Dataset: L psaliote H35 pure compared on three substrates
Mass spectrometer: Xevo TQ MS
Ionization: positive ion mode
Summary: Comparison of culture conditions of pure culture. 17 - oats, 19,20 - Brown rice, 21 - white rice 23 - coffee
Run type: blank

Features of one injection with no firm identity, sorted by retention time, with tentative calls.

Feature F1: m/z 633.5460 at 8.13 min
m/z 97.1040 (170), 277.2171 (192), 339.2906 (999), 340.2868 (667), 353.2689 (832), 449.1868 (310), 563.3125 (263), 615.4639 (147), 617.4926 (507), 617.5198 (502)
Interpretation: Best ion formula, uncertain: C40H73O5+.

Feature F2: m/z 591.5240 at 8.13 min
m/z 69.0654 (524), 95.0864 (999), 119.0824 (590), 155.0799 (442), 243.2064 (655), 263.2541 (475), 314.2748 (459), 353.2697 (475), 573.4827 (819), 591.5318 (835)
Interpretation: No annotation.

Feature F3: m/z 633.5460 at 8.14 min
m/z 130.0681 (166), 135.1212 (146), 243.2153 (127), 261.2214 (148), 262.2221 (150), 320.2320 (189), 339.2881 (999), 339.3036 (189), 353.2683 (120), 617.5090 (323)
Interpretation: Best ion formula, uncertain: C40H73O5+.

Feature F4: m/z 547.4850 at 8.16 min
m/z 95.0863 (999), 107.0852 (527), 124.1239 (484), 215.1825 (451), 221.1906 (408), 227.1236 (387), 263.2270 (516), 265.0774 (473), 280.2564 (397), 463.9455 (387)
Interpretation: Unknown.

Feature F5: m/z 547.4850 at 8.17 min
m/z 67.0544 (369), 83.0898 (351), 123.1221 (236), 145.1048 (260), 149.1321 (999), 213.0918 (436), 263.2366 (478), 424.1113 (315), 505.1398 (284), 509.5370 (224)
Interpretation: Ranked ion formulas (unconfirmed): C32H68O4P+ 0.21.

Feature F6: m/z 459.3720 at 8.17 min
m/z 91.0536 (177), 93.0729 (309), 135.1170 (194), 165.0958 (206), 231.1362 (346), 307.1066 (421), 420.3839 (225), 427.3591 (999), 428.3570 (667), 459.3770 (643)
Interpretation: No annotation.

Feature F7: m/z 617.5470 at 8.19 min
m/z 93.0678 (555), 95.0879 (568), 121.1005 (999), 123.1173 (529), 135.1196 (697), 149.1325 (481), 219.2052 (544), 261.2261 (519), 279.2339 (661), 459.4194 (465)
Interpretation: Not annotated.

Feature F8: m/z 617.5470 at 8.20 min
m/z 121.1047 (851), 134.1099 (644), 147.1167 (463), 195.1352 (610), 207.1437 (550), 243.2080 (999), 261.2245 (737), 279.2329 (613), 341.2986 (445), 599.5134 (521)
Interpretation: No annotation.

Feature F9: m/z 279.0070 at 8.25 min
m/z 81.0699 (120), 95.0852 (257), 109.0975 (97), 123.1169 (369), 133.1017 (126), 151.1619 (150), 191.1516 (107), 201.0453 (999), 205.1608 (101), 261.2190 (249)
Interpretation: No confident match or formula.

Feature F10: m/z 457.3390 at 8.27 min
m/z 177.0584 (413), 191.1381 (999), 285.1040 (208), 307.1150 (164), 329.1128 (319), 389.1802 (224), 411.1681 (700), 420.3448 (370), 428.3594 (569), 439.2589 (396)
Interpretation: Not annotated.

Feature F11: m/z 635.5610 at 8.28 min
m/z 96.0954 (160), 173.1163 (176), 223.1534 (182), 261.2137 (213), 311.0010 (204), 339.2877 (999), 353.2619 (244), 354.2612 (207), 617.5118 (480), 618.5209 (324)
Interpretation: Best ion formula, uncertain: C40H75O5+.

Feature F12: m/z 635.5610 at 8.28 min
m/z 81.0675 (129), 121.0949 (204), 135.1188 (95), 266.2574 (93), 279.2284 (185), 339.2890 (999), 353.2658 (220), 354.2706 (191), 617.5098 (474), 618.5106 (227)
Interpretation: Best ion formula, uncertain: C40H75O5+.

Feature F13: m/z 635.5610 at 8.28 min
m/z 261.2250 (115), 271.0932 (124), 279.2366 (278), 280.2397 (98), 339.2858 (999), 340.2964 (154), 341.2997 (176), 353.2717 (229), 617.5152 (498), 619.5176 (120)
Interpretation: Best ion formula, uncertain: C40H75O5+. Much of the strong signal is not assigned to this ion.

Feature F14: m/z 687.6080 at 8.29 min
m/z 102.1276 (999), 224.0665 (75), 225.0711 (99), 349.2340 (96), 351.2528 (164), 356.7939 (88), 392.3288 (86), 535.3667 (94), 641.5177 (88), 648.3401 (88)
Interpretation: Unassigned.

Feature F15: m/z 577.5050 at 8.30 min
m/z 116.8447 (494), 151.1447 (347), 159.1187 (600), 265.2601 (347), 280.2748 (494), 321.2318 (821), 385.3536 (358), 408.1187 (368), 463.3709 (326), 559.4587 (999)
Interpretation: Unassigned.

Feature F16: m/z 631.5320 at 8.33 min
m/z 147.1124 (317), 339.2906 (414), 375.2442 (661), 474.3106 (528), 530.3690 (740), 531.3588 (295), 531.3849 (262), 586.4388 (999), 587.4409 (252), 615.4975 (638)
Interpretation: Best ion formula, uncertain: C40H71O5+.

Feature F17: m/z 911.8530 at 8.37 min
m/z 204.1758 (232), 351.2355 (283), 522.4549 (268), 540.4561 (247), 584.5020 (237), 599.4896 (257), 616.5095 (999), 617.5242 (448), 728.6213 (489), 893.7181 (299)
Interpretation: No confident match or formula.

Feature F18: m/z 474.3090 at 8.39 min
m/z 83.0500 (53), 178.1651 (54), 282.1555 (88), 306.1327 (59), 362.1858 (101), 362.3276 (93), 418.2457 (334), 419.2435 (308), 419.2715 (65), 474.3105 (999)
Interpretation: Neutral losses: C4H8 to 418.2457.

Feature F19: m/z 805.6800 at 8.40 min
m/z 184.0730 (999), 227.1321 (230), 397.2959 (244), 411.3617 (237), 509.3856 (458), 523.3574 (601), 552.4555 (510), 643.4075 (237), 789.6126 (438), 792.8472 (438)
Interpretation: Tentatively the lipid PC O-37:1 (C45H90NO7P, [M+NH4]+).

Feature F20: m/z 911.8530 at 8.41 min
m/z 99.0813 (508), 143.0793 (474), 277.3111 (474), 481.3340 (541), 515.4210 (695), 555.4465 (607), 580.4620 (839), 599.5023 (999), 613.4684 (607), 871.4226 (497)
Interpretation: Unassigned.

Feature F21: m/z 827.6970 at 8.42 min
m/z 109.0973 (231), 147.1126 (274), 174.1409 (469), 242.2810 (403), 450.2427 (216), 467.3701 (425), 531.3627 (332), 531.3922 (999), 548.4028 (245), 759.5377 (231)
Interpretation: No annotation.

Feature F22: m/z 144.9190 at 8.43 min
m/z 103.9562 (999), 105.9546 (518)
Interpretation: Reads as inorganic or metal-containing ion.

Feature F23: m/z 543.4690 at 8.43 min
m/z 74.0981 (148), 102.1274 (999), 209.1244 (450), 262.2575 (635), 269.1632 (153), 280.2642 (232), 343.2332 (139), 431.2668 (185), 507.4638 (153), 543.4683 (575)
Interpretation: No confident match or formula.

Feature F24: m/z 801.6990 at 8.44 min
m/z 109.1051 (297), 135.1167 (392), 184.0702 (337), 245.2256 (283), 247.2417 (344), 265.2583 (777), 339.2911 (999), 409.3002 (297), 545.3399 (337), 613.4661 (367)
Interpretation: Unknown.

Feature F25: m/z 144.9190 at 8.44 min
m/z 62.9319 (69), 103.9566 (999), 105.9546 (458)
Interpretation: Reads as inorganic or metal-containing ion.

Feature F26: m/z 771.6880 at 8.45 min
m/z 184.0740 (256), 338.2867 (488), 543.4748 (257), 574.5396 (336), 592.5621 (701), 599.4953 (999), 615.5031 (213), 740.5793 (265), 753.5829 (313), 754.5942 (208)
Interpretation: Best ion formula, uncertain: C50H91O5+. A better scan would help confirm this.

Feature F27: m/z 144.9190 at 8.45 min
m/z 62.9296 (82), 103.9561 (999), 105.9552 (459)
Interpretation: Reads as inorganic or metal-containing ion.

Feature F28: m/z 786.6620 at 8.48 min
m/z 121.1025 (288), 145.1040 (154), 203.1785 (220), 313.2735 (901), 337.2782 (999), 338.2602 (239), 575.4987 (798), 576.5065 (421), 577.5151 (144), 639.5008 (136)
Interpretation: The ion is C49H88NO6+.

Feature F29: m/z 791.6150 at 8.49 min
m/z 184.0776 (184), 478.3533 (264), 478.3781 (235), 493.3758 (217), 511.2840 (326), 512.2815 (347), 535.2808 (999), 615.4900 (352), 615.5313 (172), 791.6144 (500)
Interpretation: Best ion formula, uncertain: C49H84NaO6+. Another ion of the same compound would help confirm this.

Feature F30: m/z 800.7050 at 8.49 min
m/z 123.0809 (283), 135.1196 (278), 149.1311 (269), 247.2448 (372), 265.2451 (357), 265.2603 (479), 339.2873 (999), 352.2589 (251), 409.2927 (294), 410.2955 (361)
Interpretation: Not annotated.
